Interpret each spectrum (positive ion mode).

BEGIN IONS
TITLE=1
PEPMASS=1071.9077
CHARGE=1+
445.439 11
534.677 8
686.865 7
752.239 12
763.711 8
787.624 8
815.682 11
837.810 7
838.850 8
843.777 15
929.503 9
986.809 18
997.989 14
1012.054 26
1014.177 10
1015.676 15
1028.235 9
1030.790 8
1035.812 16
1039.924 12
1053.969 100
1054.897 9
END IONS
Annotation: The ion is C72H120NaO4+. Another ion of the same compound would help confirm this. RT = 3933 s

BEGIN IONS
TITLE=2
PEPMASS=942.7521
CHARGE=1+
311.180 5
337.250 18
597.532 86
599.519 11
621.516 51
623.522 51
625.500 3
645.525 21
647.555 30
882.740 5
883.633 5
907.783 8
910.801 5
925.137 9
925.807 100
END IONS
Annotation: The ion is C61H100NO6+. Class: Glycerolipids. A better scan would help confirm this. Confidence 0.95. RT = 4058 s.
Peaks: 647.555 C48H71+; 645.525 C44H69O3+; 623.522 C45H67O+; 599.519 C43H67O+; 311.180 C24H23+

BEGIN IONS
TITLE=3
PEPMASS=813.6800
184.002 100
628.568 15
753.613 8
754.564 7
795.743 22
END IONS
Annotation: Probably SM 42:2;O2, C47H93N2O6P, as [M+H]+. A better scan would help confirm this. Confidence 0.83. RT = 3960 s.
Peaks: 184.002 C3H7NO6P+

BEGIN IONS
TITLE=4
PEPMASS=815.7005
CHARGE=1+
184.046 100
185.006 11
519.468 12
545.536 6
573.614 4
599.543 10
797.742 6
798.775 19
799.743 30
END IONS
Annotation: Ion formula probably C47H96N2O6P+. Much of the strong signal is not assigned to this ion. RT = 4054 s

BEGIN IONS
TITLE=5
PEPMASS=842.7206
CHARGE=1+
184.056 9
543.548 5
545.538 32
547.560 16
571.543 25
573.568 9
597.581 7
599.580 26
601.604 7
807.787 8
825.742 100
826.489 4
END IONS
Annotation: Ion formula probably C53H96NO6+. A better scan would help confirm this. Much of the strong signal is not assigned to this ion. RT = 4062 s

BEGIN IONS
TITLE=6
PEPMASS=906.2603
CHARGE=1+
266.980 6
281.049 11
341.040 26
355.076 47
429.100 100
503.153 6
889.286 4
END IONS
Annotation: Reads as siloxane background ion. A better scan would help confirm this. Confidence 0.93. RT = 3952 s

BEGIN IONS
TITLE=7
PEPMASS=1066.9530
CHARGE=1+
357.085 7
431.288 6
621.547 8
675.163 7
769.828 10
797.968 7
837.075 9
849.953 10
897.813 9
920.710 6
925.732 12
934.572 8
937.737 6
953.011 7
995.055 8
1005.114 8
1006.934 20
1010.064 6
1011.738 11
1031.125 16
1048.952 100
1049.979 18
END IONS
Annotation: The ion is C72H124NO4+. Another ion of the same compound would help confirm this. RT = 3932 s

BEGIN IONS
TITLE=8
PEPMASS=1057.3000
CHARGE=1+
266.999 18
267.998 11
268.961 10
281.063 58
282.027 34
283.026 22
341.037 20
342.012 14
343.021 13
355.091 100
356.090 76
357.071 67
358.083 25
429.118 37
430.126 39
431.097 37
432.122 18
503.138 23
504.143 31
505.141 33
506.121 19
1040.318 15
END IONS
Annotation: Reads as siloxane background ion. A better scan would help confirm this. Confidence 0.93. RT = 4066 s

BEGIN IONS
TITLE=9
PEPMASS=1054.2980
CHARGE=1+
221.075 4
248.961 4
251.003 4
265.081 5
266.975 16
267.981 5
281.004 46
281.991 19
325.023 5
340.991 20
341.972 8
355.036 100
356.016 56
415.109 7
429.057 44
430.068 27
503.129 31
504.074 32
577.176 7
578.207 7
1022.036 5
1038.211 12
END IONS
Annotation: Reads as siloxane background ion. A better scan would help confirm this. Confidence 0.93. RT = 4064 s

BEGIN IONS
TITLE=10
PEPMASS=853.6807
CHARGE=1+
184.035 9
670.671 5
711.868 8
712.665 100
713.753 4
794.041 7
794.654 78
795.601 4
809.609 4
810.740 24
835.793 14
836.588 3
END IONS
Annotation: Ion formula probably C49H94N2O7P+. Confidence 0.52. RT = 4014 s.
Peaks: 795.601 C45H84N2O7P+ (C4H10 lost); 794.654 C48H91O6P+•; 670.671 C42H88NO4+ (C7H6NO3P lost)

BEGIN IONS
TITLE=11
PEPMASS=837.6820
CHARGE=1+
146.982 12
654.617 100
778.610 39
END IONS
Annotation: Probably SM 42:1;O2, C47H95N2O6P, as [M+Na]+. Confidence 0.83. RT = 3995 s.
Peaks: 778.610 C44H86NNaO6P+ (C3H9N lost); 146.982 C2H5NaO4P+

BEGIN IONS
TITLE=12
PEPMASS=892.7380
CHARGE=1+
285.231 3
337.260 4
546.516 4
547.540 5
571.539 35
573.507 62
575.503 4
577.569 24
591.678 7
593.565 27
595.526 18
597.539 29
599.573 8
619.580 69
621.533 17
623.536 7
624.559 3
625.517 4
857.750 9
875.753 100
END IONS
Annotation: Ion formula probably C57H98NO6+. Confidence 0.80. RT = 4063 s.
Peaks: 621.533 C38H71NO5+•; 619.580 C44H75O+; 597.539 C44H69+; 593.565 C42H73O+; 591.678 C42H87+; 577.569 C42H73+; 575.503 C37H67O4+; 573.507 C34H69O6+

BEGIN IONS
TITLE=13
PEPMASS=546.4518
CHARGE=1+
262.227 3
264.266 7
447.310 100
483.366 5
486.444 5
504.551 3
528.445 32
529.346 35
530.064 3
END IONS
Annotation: Ion formula probably C34H60NO4+. A better scan would help confirm this. Much of the strong signal is not assigned to this ion. RT = 4084 s

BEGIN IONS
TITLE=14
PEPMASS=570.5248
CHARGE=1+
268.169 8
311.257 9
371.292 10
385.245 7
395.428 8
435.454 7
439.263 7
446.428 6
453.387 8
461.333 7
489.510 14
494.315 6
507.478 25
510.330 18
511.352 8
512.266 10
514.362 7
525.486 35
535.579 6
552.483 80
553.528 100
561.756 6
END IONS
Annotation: Ion formula probably C38H68NO2+. A better scan would help confirm this. Much of the strong signal is not assigned to this ion. RT = 3927 s

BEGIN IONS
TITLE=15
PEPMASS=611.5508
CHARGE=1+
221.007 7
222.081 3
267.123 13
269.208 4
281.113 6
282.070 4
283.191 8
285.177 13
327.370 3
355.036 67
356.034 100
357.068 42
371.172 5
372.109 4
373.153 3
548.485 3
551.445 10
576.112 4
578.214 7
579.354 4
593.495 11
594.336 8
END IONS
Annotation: Reads as siloxane background ion. A better scan would help confirm this. Confidence 0.93. RT = 4038 s

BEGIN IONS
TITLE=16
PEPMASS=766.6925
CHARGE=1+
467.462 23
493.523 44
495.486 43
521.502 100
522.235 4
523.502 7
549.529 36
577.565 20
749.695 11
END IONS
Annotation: The ion is C47H92NO6+. A better scan would help confirm this. RT = 4084 s

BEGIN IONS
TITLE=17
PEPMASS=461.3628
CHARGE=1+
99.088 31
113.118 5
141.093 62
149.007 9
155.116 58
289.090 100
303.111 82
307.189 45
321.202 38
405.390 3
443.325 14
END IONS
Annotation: The ion is C29H49O4+. A better scan would help confirm this. Much of the strong signal is not assigned to this ion. RT = 4039 s

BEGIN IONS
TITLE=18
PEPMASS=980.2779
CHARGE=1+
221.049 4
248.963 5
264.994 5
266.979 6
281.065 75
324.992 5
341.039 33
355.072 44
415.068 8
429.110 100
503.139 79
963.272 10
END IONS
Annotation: Reads as siloxane background ion. A better scan would help confirm this. Confidence 0.93. RT = 4011 s

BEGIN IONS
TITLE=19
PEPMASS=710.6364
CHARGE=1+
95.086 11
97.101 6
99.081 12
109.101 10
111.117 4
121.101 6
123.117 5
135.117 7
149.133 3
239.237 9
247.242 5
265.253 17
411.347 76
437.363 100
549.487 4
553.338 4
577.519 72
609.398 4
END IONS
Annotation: By mass alone: 135.117 C10H15+, 121.101 C9H13+, 109.101 C8H13+, 99.081 C6H11O+, 97.101 C7H13+, 95.086 C7H11+. RT = 3942 s

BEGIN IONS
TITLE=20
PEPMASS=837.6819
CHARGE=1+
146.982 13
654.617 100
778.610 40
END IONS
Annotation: Probably SM 42:1;O2, C47H95N2O6P, as [M+Na]+. Confidence 0.83. RT = 3934 s.
Peaks: 778.610 C44H86NNaO6P+ (C3H9N lost); 146.982 C2H5NaO4P+

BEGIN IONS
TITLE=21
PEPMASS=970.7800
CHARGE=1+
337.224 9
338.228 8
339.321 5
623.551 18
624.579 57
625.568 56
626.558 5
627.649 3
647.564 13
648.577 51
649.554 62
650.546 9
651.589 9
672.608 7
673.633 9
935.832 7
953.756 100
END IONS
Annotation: Ion formula probably C63H104NO6+. A better scan would help confirm this. RT = 4085 s

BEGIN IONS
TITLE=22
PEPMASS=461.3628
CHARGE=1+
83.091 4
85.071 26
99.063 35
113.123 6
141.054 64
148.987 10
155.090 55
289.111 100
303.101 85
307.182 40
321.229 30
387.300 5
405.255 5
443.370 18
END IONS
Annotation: The ion is C29H49O4+. A better scan would help confirm this. Much of the strong signal is not assigned to this ion. RT = 3974 s

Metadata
Species: Mus musculus
Mass spectrometer: LTQ Orbitrap Velos
Preparation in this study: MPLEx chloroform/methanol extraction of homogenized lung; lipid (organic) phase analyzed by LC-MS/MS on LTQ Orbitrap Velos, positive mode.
This injection: material: lung; method: lipidomics LC-MS/MS positive mode, LTQ Orbitrap Velos; time: 4 days
Data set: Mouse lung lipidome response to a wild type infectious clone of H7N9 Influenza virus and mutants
